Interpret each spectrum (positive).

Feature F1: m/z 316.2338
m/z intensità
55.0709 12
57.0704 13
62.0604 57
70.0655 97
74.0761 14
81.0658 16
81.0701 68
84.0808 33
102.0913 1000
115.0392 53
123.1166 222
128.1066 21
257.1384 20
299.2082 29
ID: Fragments with one fitting formula: 123.1166 C9H15+, 115.0392 C5H7O3+, 102.0913 C5H12NO+, 81.0701 C6H9+, 70.0655 C4H8N+, 62.0604 C2H8NO+. No confident formula. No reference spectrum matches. RT = 2.0 min

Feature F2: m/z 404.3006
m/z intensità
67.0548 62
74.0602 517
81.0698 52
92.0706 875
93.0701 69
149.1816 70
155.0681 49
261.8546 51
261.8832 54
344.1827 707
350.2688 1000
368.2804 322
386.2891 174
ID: Ion formula probably C21H42NO6+. Likely class: Fatty Acyls. RT = 3.6 min.
Assigned peaks: 67.0548: C5H7+ | 74.0602: C3H8NO+ | 81.0698: C6H9+ | 92.0706: C3H10NO2+ | 93.0701: C7H9+ | 350.2688: C21H36NO3+ (loss of 3 H2O) | 368.2804: C21H38NO4+ (loss of 2 H2O) | 386.2891: C21H40NO5+ (loss of H2O)
Candidates for C21H41NO6 [M+H]+, with the chance of each: 0.13 Mycestericin B, CCCCCCC(O)CCCCCCC=CCC(O)C(O)C(N)(CO)C(=O)O | 0.12 CCCCCCC(=O)CCCCCCCCCC(O)C(O)C(N)(CO)C(=O)O | 0.75 none of these

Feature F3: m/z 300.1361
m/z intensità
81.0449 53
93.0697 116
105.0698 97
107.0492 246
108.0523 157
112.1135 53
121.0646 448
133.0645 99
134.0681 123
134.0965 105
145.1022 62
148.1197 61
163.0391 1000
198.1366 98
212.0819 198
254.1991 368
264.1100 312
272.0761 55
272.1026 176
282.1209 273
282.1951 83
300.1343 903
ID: Fragments with one fitting formula: 134.0965 C9H12N+, 121.0646 C8H9O+, 107.0492 C7H7O+, 105.0698 C8H9+, 93.0697 C7H9+, 81.0449 C4H5N2+. No confident formula. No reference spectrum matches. RT = 3.3 min

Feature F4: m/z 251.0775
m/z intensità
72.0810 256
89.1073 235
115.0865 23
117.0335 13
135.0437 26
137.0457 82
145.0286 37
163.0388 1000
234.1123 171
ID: C10H11N4O4+; most likely C10H10N4O4 as [M+H]+. No structure assigned. Another ion of the same compound would help confirm this. RT = 0.5 min.
Assigned peaks: 137.0457: C5H5N4O+

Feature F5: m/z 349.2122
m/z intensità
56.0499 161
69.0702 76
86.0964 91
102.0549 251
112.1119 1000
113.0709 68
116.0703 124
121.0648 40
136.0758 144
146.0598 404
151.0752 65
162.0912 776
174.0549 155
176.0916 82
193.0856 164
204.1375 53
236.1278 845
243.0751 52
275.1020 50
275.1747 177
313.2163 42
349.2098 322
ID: Tentative formulas, best first: C19H29N2O4+ (90% of fragment height). Top candidate: [M+H]+ of C19H28N2O4. Assuming C19H29N2O4+: fragment formulas: 275.1747 C16H23N2O2+, 236.1278 C13H18NO3+, 204.1375 C13H18NO+, 193.0856 C11H13O3+, 176.0916 C7H14NO4+, 174.0549 C10H8NO2+, 162.0912 C10H12NO+, 151.0752 C9H11O2+, 146.0598 C9H8NO+, 136.0758 C8H10NO+, 121.0648 C8H9O+, 116.0703 C5H10NO2+, 113.0709 C5H9N2O+, 112.1119 C7H14N+, 102.0549 C4H8NO2+, 86.0964 C5H12N+, 69.0702 C5H9+, 56.0499 C3H6N+. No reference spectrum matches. RT = 3.6 min

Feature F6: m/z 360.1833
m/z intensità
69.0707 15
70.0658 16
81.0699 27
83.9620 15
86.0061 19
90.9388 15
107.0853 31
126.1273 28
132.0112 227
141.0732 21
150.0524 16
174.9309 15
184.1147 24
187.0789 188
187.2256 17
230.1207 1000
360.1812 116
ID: Ion formula probably C17H30NO5S+. This scan alone may not settle the call. RT = 3.8 min.
Assigned peaks: 132.0112: C4H6NO2S+ | 187.0789: C9H15O2S+ | 230.1207: C11H20NO2S+ | 360.1812: C17H30NO5S+ precursor

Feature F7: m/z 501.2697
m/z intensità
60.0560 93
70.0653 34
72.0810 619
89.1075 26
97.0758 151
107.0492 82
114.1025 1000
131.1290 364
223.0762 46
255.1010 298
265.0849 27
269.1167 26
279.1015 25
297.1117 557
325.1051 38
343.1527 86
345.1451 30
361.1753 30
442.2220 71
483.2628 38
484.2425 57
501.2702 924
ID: Ion formula probably C26H37N4O6+. Another ion of the same compound would help confirm this. RT = 3.8 min.
Assigned peaks: 72.0810: C4H10N+ | 97.0758: C5H9N2+ | 107.0492: C7H7O+ | 114.1025: C5H12N3+ | 131.1290: C5H15N4+ | 223.0762: C15H11O2+ | 255.1010: C16H15O3+ | 297.1117: C18H17O4+ | 442.2220: C25H32NO6+ (loss of CH5N3) | 484.2425: C26H34N3O6+ (loss of NH3) | 501.2702: C26H37N4O6+ precursor

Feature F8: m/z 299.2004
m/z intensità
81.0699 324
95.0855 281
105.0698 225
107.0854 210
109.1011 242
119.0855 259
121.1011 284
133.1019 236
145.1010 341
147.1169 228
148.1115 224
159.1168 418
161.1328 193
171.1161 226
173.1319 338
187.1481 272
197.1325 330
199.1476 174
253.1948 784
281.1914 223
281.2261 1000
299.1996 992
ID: Precursor loses CH2O2 to 253.1948. Fragments with one fitting formula: 173.1319 C13H17+, 161.1328 C12H17+, 159.1168 C12H15+, 148.1115 C10H14N+, 147.1169 C11H15+, 145.1010 C11H13+, 119.0855 C9H11+, 109.1011 C8H13+, 107.0854 C8H11+, 105.0698 C8H9+, 95.0855 C7H11+, 81.0699 C6H9+. No confident formula. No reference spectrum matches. RT = 3.4 min

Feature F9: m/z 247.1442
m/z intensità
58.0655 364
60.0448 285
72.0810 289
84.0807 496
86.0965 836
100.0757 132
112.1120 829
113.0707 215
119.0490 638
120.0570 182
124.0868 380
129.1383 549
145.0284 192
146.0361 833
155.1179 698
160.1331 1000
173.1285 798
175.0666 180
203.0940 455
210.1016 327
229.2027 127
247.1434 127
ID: Ion formula C14H19N2O2+; adduct and structure open. Another ion of the same compound would help confirm this. RT = 2.6 min.
Assigned peaks: 58.0655: C3H8N+ | 60.0448: C2H6NO+ | 72.0810: C4H10N+ | 84.0807: C5H10N+ | 86.0965: C5H12N+ | 100.0757: C5H10NO+ | 112.1120: C7H14N+ | 113.0707: C5H9N2O+ | 119.0490: C8H7O+ | 120.0570: C8H8O+• | 145.0284: C9H5O2+ | 146.0361: C9H6O2+• | 155.1179: C8H15N2O+ (loss of C6H4O) | 203.0940: C12H13NO2+• | 247.1434: C14H19N2O2+ precursor

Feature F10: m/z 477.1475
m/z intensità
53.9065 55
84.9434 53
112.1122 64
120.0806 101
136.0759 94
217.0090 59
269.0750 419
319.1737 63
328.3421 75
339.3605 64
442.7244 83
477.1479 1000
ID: Fragments with one fitting formula: 136.0759 C8H10NO+, 120.0806 C8H10N+, 112.1122 C7H14N+. Often a marker: 136.0759 (tyrosine immonium), 120.0806 (phenylalanine immonium); isomers are possible. No confident formula. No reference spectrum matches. RT = 3.3 min

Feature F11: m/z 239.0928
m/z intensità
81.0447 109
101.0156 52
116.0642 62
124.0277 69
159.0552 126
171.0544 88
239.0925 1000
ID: Ion formula C13H11N4O+; adduct and structure open. This scan alone may not settle the call. RT = 1.9 min.
Assigned peaks: 81.0447: C4H5N2+ | 159.0552: C9H7N2O+ (loss of C4H4N2) | 171.0544: C10H7N2O+ (loss of C3H4N2) | 239.0925: C13H11N4O+ precursor

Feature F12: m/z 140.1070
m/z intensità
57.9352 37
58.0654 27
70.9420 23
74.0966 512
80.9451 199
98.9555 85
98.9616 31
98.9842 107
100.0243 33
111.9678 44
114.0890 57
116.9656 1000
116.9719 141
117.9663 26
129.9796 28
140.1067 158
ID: Ion formula C8H14NO+; adduct and structure open. This scan alone may not settle the call. RT = 0.7 min

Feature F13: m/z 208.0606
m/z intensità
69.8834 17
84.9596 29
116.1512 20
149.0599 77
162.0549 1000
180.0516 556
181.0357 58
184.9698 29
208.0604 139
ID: Ion formula C10H10NO4+; adduct and structure open. This scan alone may not settle the call. RT = 1.5 min.
Assigned peaks: 149.0599: C9H9O2+ (loss of CHNO2) | 162.0549: C9H8NO2+ (loss of CH2O2) | 208.0604: C10H10NO4+ precursor
Candidates for C10H9NO4 [M+H]+, with the chance of each: 0.05 JS-1, O=C(O)C1Cc2cc(O)c(O)cc2C=N1 | 0.05 6,8-dihydroxy-3,4-dihydroisoquinoline-3-carboxylic acid, O=C(O)C1Cc2cc(O)cc(O)c2C=N1 | 0.90 none of these

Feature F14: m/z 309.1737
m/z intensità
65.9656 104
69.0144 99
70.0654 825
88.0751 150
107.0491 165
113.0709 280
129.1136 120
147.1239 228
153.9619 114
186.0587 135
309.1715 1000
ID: Fragments with one fitting formula: 147.1239 C5H15N4O+, 129.1136 C5H13N4+, 113.0709 C5H9N2O+, 107.0491 C7H7O+, 70.0654 C4H8N+. Often a marker: 70.0654 (proline immonium); isomers are possible. No confident formula. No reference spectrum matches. RT = 2.5 min

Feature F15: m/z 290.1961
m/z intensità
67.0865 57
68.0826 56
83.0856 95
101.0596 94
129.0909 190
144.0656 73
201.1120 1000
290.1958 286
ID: Ion formula C14H28NO5+; adduct and structure open. This scan alone may not settle the call. RT = 2.1 min.
Assigned peaks: 83.0856: C6H11+ | 101.0596: C5H9O2+ | 129.0909: C7H13O2+ | 144.0656: C6H10NO3+ | 201.1120: C10H17O4+ (loss of C4H11NO) | 290.1958: C14H28NO5+ precursor

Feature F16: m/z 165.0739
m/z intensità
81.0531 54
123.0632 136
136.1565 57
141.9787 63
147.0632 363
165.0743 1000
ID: Ion formula probably C9H10NO2+. The selected precursor is its M+1 isotope peak. RT = 1.1 min

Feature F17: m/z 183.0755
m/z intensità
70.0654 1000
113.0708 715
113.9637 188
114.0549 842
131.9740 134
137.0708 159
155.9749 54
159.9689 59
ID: Precursor loses CH2O2 to 137.0708. Fragments with one fitting formula: 137.0708 C7H9N2O+, 114.0549 C5H8NO2+, 113.0708 C5H9N2O+, 70.0654 C4H8N+. Often a marker: 70.0654 (proline immonium); isomers are possible. No confident formula. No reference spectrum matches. RT = 0.7 min

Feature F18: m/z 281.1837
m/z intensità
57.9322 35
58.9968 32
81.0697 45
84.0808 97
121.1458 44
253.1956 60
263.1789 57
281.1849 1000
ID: Ion formula C13H26N2NaO3+; adduct and structure open. Another ion of the same compound would help confirm this. RT = 3.2 min

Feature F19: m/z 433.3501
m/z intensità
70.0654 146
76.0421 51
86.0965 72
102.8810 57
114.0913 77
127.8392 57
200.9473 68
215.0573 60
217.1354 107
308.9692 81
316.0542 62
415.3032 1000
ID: Fragments with one fitting formula: 114.0913 C6H12NO+, 86.0965 C5H12N+, 70.0654 C4H8N+. No confident formula. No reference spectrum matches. RT = 3.2 min

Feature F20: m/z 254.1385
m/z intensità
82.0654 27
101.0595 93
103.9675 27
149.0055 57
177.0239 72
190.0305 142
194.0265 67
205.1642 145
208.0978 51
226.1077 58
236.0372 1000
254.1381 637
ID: Ion formula probably C13H20NO4+. Another ion of the same compound would help confirm this. Much of the strong signal is not assigned to this ion. RT = 2.7 min

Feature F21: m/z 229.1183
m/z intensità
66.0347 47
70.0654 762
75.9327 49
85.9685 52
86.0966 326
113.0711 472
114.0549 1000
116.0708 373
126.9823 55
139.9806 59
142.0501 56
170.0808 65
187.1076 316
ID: C10H17N2O4+; most likely C10H16N2O4 as [M+H]+. No structure assigned. Likely class: Carboxylic acids and derivatives. RT = 0.7 min.
Assigned peaks: 66.0347: C4H4N+ | 70.0654: C4H8N+ | 86.0966: C5H12N+ | 113.0711: C5H9N2O+ | 114.0549: C5H8NO2+ | 116.0708: C5H10NO2+ | 142.0501: C6H8NO3+ (loss of C4H9NO) | 170.0808: C8H12NO3+ (loss of C2H5NO) | 187.1076: C8H15N2O3+ (loss of C2H2O)

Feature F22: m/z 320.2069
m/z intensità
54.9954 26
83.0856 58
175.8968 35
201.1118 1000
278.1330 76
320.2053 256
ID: Ion formula probably C15H30NO6+. Another ion of the same compound would help confirm this. RT = 2.1 min.
Assigned peaks: 83.0856: C6H11+ | 201.1118: C10H17O4+ | 320.2053: C15H30NO6+ precursor

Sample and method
Source given for the study: environmental samples
MS platform: Q Exactive
Method: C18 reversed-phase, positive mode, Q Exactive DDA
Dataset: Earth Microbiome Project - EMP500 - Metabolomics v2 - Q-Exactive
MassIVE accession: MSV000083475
